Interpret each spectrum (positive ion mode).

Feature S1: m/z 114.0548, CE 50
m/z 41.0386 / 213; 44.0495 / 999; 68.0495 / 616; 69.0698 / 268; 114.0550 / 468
Likely formula C5H7NO2 ([M+H]+, ion C5H8NO2+). Likely class: Carboxylic acids and derivatives. The spectrum may be mixed. Retention 21 s.
Structure candidates, most likely first: 1-Pyrroline-5-carboxylic acid, O=C(O)C1CCC=N1 as [M+H]+ 0.11; Acetic acid, 2-(prop-2-ynylamino)-, C#CCNCC(=O)O as [M+H]+ 0.06; Propargylglycine, C#CCC(N)C(=O)O as [M+H]+ 0.06; 4-hydroxyproline, O=C(O)C1CC(O)CN1 as [M+H-H2O]+ 0.03; not listed 0.74
Peaks: m/z 41.0386 C3H5+ (C2H3NO2 lost); m/z 44.0495 C2H6N+ (C3H2O2 lost); m/z 68.0495 C4H6N+ (CH2O2 lost); m/z 114.0550 C5H8NO2+ precursor

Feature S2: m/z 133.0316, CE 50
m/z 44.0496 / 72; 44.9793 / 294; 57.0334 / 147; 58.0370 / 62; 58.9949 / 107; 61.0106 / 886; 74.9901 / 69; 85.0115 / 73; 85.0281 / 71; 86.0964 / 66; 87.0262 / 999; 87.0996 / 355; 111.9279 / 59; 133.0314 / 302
Likely formula C5H8O2S ([M+H]+, ion C5H9O2S+). The spectrum may be mixed. Retention 28 s.
Structure candidates for C5H8O2S [M+H]+, most likely first: 3-methylsulfanyloxolan-2-one, CSC1CCOC1=O 0.19; not listed 0.81
Peaks: m/z 44.9793 CHS+ (C4H8O2 lost); m/z 57.0334 C3H5O+ (C2H4OS lost); m/z 58.9949 C2H3S+ (C3H6O2 lost); m/z 61.0106 C2H5S+ (C3H4O2 lost); m/z 74.9901 C2H3OS+ (C3H6O lost); m/z 85.0115 C4H5S+ (CH4O2 lost); m/z 85.0281 C4H5O2+ (CH4S lost); m/z 87.0262 C4H7S+ (CH2O2 lost); m/z 133.0314 C5H9O2S+ precursor

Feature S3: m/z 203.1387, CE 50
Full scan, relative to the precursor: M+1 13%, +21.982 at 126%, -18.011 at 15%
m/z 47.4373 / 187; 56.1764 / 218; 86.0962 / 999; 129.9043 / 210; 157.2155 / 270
Likely formula C9H18N2O3 ([M+H]+, ion C9H19N2O3+). A better scan would help confirm this. Retention 24 s.
Structure candidates for C9H18N2O3 [M+H]+, most likely first: Ala-Leu, CC(C)CC(NC(=O)C(C)N)C(=O)O 0.48; Ala-Ile, CCC(C)C(NC(=O)C(C)N)C(=O)O 0.09; not listed 0.43
Peaks: m/z 86.0962 C5H12N+ (C4H7NO3 lost)

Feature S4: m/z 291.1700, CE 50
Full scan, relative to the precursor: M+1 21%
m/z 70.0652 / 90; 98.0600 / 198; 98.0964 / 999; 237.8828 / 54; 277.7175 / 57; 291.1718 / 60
Tentatively ethyl piperidinoacetylaminobenzoate, CCOC(=O)c1ccc(NC(=O)CN2CCCCC2)cc1 or a related isomer (C16H22N2O3, [M+H]+). Retention 26 s.
Structure candidates for C16H22N2O3 [M+H]+, most likely first: ethyl piperidinoacetylaminobenzoate, CCOC(=O)c1ccc(NC(=O)CN2CCCCC2)cc1 0.38; CN1CCCCC1C(=O)NC(Cc1ccccc1)C(=O)O 0.05; not listed 0.57
Peaks: m/z 70.0652 C4H8N+; m/z 98.0600 C5H8NO+ (C11H15NO2 lost); m/z 98.0964 C6H12N+ (C10H11NO3 lost); m/z 291.1718 C16H23N2O3+ precursor

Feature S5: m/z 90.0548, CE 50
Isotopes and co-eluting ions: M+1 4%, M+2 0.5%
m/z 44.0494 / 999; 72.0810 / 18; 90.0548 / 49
Tentatively Alanine, CC(N)C(=O)O (C3H7NO2, [M+H]+). Retention 25 s.
Structure candidates for C3H7NO2 [M+H]+, most likely first: Alanine, CC(N)C(=O)O 0.51; Sarcosine, CNCC(=O)O 0.13; not listed 0.36
Peaks: m/z 44.0494 C2H6N+ (CH2O2 lost); m/z 90.0548 C3H8NO2+ precursor

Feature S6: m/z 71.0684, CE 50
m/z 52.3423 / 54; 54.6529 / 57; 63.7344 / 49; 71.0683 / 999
Ion formula C4H8N+; adduct and structure open. What was isolated is the M+1 isotope of that ion. Retention 27 s.

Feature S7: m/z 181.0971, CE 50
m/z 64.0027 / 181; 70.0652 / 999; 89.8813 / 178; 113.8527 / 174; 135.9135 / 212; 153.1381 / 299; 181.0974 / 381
Ion formula probably C9H13N2O2+. The spectrum may be mixed. Retention 29 s.

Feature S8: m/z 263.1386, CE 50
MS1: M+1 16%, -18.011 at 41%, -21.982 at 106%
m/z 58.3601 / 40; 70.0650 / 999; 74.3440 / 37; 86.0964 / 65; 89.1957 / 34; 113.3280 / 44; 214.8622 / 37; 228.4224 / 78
Ion formula probably C14H19N2O3+. Retention 25 s.
Structure candidates for C14H18N2O3 [M+H]+, most likely first: Prolylyphenylalanine, O=C(O)C(Cc1ccccc1)NC(=O)C1CCCN1 0.28; not listed 0.72
Peaks: m/z 70.0650 C4H8N+ (C10H11NO3 lost); m/z 86.0964 C5H12N+ (C9H7NO3 lost)

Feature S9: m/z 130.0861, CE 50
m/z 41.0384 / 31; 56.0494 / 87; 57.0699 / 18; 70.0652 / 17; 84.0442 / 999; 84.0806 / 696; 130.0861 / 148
Tentatively Pipecolic acid, O=C(O)C1CCCCN1 (C6H11NO2, [M+H]+). The spectrum may be mixed. Retention 28 s.
Structure candidates for C6H11NO2 [M+H]+, most likely first: Pipecolic acid, O=C(O)C1CCCCN1 0.70; not listed 0.30
Peaks: m/z 56.0494 C3H6N+ (C3H6O2 lost); m/z 84.0442 C4H6NO+ (C2H6O lost); m/z 84.0806 C5H10N+ (CH2O2 lost); m/z 130.0861 C6H12NO2+ precursor

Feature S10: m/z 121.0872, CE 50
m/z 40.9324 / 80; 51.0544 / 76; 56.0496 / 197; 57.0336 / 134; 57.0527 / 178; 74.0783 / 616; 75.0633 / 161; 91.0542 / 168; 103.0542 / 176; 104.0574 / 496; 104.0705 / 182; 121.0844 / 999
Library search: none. No confident formula. Low-mass fragments fit 91.0542 C7H7+, 56.0496 C3H6N+. Often a marker: 91.0542 (benzyl or tropylium); isomers are possible. The spectrum may be mixed. Retention 27 s.

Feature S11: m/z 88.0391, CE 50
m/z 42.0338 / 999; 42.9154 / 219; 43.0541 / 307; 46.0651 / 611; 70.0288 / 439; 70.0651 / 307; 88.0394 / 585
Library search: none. No confident formula. Precursor loses H2O to 70.0288, CH2O2 to 42.0338. Low-mass fragments fit 70.0288 C3H4NO+, 42.0338 C2H4N+. The spectrum may be mixed. Retention 24 s.

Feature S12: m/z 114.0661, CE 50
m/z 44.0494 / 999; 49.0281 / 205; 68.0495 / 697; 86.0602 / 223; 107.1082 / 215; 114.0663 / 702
Likely formula C4H7N3O ([M+H]+, ion C4H8N3O+). The spectrum may be mixed. Retention 27 s.

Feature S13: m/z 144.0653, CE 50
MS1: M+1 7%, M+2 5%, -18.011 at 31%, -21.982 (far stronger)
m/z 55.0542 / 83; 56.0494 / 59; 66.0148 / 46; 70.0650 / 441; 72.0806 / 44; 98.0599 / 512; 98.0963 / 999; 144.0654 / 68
Likely formula C6H9NO3 ([M+H]+, ion C6H10NO3+). Retention 28 s.

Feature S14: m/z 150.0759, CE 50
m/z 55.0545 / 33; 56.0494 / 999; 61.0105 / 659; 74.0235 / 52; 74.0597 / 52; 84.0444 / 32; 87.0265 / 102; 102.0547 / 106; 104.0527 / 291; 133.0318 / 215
Likely formula C5H11NO4 ([M+H]+, ion C5H12NO4+). Some main peaks are unassigned, so the spectrum may be mixed. The spectrum may be mixed. Retention 26 s.

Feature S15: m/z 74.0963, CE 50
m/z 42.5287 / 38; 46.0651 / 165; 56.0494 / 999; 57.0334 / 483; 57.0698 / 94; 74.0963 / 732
Likely formula C4H11N ([M+H]+, ion C4H12N+). The spectrum may be mixed. Retention 25 s.

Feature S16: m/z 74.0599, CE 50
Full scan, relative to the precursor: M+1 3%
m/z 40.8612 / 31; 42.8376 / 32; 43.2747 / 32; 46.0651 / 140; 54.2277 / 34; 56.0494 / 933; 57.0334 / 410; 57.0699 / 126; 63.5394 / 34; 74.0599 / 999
Likely formula C3H7NO ([M+H]+, ion C3H8NO+). Retention 23 s.
Structure candidates for C3H7NO [M+H]+, most likely first: Aminoacetone, CC(=O)CN 0.39; Propanamide, CCC(N)=O 0.09; 2-aminoprop-2-en-1-ol, C=C(N)CO 0.03; not listed 0.49
Peaks: m/z 46.0651 C2H8N+ (CO lost); m/z 56.0494 C3H6N+ (H2O lost); m/z 57.0334 C3H5O+ (NH3 lost); m/z 74.0599 C3H8NO+ precursor

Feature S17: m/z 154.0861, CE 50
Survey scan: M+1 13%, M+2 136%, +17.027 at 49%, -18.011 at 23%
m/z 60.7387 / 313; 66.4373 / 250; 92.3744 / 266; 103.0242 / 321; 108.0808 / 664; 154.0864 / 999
Ion formula C8H12NO2+; adduct and structure open. A better scan would help confirm this. Retention 22 s.

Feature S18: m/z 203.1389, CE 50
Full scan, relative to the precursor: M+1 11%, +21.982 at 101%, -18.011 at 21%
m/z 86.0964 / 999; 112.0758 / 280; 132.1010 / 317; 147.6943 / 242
Likely formula C9H18N2O3 ([M+H]+, ion C9H19N2O3+). Likely class: Carboxylic acids and derivatives. Retention 29 s.
Structure candidates for C9H18N2O3 [M+H]+, most likely first: Ala-Leu, CC(C)CC(NC(=O)C(C)N)C(=O)O 0.34; Ala-Ile, CCC(C)C(NC(=O)C(C)N)C(=O)O 0.04; not listed 0.62
Peaks: m/z 86.0964 C5H12N+ (C4H7NO3 lost); m/z 112.0758 C6H10NO+ (C3H9NO2 lost); m/z 132.1010 C6H14NO2+ (C3H5NO lost)

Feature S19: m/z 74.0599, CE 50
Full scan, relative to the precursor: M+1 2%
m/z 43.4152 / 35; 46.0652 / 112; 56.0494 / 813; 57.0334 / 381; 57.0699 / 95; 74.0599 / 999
Likely formula C3H7NO ([M+H]+, ion C3H8NO+). Retention 27 s.
Structure candidates for C3H7NO [M+H]+, most likely first: Aminoacetone, CC(=O)CN 0.39; Propanamide, CCC(N)=O 0.09; 2-aminoprop-2-en-1-ol, C=C(N)CO 0.03; not listed 0.49
Peaks: m/z 46.0652 C2H8N+ (CO lost); m/z 56.0494 C3H6N+ (H2O lost); m/z 57.0334 C3H5O+ (NH3 lost); m/z 74.0599 C3H8NO+ precursor

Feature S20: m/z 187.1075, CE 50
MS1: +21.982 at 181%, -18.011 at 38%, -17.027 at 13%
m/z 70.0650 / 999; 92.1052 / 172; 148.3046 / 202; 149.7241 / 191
Ion formula C8H15N2O3+; adduct and structure open. Retention 29 s.
Structure candidates for C8H14N2O3 [M+H]+, most likely first: Alanyl-proline, CC(N)C(=O)N1CCCC1C(=O)O 0.11; Methyl prolylglycinate, COC(=O)CNC(=O)C1CCCN1 0.05; not listed 0.84
Peaks: m/z 70.0650 C4H8N+ (C4H7NO3 lost)

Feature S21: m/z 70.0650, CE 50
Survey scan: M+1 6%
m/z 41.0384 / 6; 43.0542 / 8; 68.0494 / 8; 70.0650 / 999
Ion formula C4H8N+; adduct and structure open. Retention 26 s.
Peaks: m/z 41.0384 C3H5+ (CH3N lost); m/z 43.0542 C3H7+ (HCN lost); m/z 70.0650 C4H8N+ precursor

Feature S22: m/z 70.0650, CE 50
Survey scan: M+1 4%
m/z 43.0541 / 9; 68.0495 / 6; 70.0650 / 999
Ion formula C4H8N+; adduct and structure open. Retention 21 s.
Peaks: m/z 43.0541 C3H7+ (HCN lost); m/z 70.0650 C4H8N+ precursor

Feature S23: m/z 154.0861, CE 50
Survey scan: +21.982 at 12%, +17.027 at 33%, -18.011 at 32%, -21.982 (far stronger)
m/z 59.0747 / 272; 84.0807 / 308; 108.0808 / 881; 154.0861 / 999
Likely formula C8H11NO2 ([M+H]+, ion C8H12NO2+). Retention 28 s.
Peaks: m/z 84.0807 C5H10N+ (C3H2O2 lost); m/z 108.0808 C7H10N+ (CH2O2 lost); m/z 154.0861 C8H12NO2+ precursor

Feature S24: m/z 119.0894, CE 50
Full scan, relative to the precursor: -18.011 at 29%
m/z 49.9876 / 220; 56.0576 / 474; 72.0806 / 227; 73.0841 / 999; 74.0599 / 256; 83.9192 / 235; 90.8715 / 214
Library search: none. No confident formula. Precursor loses CH2O2 to 73.0841. Retention 25 s.

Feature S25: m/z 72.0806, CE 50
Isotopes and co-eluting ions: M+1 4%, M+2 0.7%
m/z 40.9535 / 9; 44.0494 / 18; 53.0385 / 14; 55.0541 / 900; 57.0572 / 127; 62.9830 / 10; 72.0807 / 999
Ion formula C4H10N+; adduct and structure open. May be an in-source fragment. Retention 26 s.
Peaks: m/z 55.0541 C4H7+ (NH3 lost); m/z 72.0807 C4H10N+ precursor

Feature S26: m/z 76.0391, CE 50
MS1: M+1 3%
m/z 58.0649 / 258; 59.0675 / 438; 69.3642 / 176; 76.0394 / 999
Ion formula probably C2H6NO2+. Retention 23 s.

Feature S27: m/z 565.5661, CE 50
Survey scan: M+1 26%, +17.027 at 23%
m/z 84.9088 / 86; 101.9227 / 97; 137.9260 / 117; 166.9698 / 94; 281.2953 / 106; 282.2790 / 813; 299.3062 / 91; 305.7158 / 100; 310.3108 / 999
Tentatively N-[2-(hexadecanoylamino)ethyl]octadecanamide, CCCCCCCCCCCCCCCCCC(=O)NCCNC(=O)CCCCCCCCCCCCCCC or a related isomer (C36H72N2O2, [M+H]+). Retention 20 s.
Structure candidates for C36H72N2O2 [M+H]+, most likely first: N-[2-(hexadecanoylamino)ethyl]octadecanamide, CCCCCCCCCCCCCCCCCC(=O)NCCNC(=O)CCCCCCCCCCCCCCC 0.41; not listed 0.59
Peaks: m/z 281.2953 C18H37N2+; m/z 282.2790 C18H36NO+; m/z 299.3062 C18H39N2O+; m/z 310.3108 C20H40NO+

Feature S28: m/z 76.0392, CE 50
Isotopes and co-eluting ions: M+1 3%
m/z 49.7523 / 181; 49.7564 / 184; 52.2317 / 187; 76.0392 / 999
Ion formula probably C2H6NO2+. A better scan would help confirm this. Retention 27 s.

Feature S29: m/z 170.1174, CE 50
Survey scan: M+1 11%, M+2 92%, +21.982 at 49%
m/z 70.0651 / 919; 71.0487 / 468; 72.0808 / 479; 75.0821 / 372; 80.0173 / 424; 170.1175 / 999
Likely formula C9H15NO2 ([M+H]+, ion C9H16NO2+). Retention 24 s.
Peaks: m/z 70.0651 C4H8N+ (C5H8O2 lost); m/z 71.0487 C4H7O+ (C5H9NO lost); m/z 72.0808 C4H10N+ (C5H6O2 lost); m/z 170.1175 C9H16NO2+ precursor

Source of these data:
Mass spectrometer: Thermo Orbitrap Exploris 240
This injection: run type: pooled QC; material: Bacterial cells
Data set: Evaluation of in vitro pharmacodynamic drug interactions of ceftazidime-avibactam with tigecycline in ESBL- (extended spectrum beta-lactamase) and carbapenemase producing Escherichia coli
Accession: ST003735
